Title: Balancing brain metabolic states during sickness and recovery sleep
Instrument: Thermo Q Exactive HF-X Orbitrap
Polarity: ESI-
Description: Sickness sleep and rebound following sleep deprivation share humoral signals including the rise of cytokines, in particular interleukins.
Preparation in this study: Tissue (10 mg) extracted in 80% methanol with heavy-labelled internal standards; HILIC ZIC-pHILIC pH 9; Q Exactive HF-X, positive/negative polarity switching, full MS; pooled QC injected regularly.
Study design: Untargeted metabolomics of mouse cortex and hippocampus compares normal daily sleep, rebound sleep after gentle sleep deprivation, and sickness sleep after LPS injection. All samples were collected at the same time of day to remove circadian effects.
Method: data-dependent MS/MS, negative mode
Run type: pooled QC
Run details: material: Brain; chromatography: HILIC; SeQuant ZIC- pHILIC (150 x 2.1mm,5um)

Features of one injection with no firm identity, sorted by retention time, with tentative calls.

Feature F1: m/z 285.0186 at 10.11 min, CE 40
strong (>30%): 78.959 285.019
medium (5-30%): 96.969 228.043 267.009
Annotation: Likely inorganic or metal-containing ion. (p = 0.80)

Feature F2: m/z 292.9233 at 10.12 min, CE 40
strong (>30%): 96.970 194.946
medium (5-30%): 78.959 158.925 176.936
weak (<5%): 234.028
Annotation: Likely inorganic or metal-containing ion. (p = 0.80)

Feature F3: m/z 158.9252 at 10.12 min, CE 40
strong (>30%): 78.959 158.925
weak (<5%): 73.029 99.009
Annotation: Likely inorganic or metal-containing ion. (p = 0.80)

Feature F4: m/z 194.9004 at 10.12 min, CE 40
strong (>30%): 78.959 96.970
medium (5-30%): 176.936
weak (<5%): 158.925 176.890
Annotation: Likely inorganic or metal-containing ion. (p = 0.80) The spectrum may be mixed.

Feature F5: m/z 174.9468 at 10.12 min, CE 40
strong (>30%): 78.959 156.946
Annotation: Likely inorganic or metal-containing ion. (p = 0.80) The spectrum may be mixed.

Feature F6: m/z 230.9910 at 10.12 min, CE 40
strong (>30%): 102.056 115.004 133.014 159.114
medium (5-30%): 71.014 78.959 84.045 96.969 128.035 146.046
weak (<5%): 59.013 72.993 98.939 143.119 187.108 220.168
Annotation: Composition C4H8O9P-; not identified further. This scan alone may not settle the call. (p = 0.92).
Peaks: m/z 133.014 C4H5O5- loss of H3PO4; m/z 115.004 C4H3O4-; m/z 96.969 H2O4P-; m/z 78.959 O3P-; m/z 71.014 C3H3O2-

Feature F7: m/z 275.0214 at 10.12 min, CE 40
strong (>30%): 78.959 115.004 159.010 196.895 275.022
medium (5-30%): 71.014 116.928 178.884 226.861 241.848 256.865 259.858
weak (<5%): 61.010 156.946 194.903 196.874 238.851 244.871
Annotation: Likely inorganic or metal-containing ion. (p = 0.80)

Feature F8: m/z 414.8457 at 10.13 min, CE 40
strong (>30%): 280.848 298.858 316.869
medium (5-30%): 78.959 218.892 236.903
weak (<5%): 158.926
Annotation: Likely inorganic or metal-containing ion. (p = 0.80)

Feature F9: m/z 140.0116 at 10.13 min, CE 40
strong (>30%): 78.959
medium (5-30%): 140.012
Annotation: [M-H]- of C2H8NO4P, probably Ethanolamine phosphate, NCCOP(=O)(O)O. Likely class: Organic phosphoric acids and derivatives. This scan alone may not settle the call. (p = 0.84).
Peaks: m/z 140.012 C2H7NO4P- precursor; m/z 78.959 O3P- metaphosphate
Chance of each structure for C2H8NO4P [M-H]-: Ethanolamine phosphate, NCCOP(=O)(O)O (0.84); none of these (0.16)

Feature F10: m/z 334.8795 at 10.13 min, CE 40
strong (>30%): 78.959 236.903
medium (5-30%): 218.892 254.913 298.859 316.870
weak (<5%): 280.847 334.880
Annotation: Likely inorganic or metal-containing ion. (p = 0.80)

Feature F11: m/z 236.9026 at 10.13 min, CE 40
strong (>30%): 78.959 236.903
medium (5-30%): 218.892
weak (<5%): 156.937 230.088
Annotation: Likely inorganic or metal-containing ion. (p = 0.80)

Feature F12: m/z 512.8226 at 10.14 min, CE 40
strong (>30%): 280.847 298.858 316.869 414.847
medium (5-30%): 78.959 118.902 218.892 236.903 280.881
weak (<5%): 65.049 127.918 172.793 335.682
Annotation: Likely inorganic or metal-containing ion. (p = 0.80)

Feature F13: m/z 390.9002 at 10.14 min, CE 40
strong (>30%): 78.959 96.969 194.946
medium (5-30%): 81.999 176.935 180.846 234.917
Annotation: Likely inorganic or metal-containing ion. (p = 0.80)

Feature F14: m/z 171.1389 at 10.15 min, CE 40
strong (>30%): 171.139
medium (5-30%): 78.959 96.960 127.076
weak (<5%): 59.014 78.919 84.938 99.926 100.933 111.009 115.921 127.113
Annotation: Ion C10H19O2-, likely [M-H]- of C10H20O2; structure open.

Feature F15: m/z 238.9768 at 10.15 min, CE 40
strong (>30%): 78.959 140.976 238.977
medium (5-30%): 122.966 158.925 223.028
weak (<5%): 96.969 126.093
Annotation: Likely inorganic or metal-containing ion. (p = 0.80)

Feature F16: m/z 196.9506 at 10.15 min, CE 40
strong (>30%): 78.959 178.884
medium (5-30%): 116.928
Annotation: Likely inorganic or metal-containing ion. (p = 0.80) The spectrum may be mixed.

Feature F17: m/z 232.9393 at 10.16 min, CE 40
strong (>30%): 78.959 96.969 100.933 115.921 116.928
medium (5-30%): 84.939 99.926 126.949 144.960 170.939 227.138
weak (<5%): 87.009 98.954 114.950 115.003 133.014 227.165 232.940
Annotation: Likely inorganic or metal-containing ion. (p = 0.80)

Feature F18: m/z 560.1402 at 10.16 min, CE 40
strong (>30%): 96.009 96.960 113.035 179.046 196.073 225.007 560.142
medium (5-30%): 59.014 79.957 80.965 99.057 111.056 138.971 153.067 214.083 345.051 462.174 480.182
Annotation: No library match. Tentative formulas, best first: C18H30N3O15S- (score 0.33, explains 89%).

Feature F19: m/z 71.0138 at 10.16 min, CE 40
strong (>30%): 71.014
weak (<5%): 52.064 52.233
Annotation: Best ion formula, uncertain: C3H3O2-. This scan alone may not settle the call.

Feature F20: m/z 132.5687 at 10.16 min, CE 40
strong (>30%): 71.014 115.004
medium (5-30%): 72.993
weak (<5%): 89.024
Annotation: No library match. Formula: undetermined. The spectrum may be mixed.

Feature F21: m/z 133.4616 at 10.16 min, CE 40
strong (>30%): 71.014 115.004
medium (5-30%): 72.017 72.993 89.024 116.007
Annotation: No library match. Formula: undetermined. The spectrum may be mixed.

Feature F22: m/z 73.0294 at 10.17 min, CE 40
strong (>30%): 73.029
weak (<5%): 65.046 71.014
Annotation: Composition C3H5O2-; not identified further. Possibly formed in the source.

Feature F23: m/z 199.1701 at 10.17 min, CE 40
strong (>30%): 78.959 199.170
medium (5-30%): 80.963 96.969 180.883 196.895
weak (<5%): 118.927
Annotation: Composition C12H23O2-; not identified further. The spectrum may be mixed.

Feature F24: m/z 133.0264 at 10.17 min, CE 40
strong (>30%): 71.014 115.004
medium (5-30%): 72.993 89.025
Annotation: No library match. Formula: undetermined. The spectrum may be mixed.

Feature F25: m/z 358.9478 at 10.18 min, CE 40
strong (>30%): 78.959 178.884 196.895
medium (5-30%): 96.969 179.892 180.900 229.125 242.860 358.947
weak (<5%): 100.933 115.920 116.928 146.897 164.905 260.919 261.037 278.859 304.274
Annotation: Likely inorganic or metal-containing ion. (p = 0.80)
